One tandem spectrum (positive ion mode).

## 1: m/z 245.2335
**Large (>10%)** 70.0654 [C4H8N+]; 72.0810 [C4H10N+]; 74.0603 [C3H8NO+]; 84.0808 [C5H10N+]; 85.0842; 100.0757 [C5H10NO+]; 104.1070 [C5H14NO+]; 112.1121 [C7H14N+]; 120.0657; 129.1024 [C6H13N2O+]; 129.1388 [C7H17N2+]; 130.0865; 147.1130; 171.1492 [C9H19N2O+]; 230.1134; 245.2335 [C12H29N4O+ precursor]
**Small (<10%)** 102.0550; 132.0770
Which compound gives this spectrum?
[M+H]+ of C12H28N4O; a weak lead is N1-acetylspermine, CC(=O)NCCCNCCCCNCCCN or something close to it. It comes off at 0.2 min.
Ranked candidates for C12H28N4O [M+H]+: N1-acetylspermine, CC(=O)NCCCNCCCCNCCCN 27%; CC(=O)NCCCCNCCCNCCCN 15%; other 58%

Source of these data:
Organism or sample type: Homo sapiens
MS platform: Q Exactive
Preparation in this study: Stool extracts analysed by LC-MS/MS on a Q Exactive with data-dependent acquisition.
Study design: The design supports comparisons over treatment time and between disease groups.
Material: feces
Clinical group: Crohn's disease
Time: week 6
Study: Untargeted Metabolomics Samples UCSD
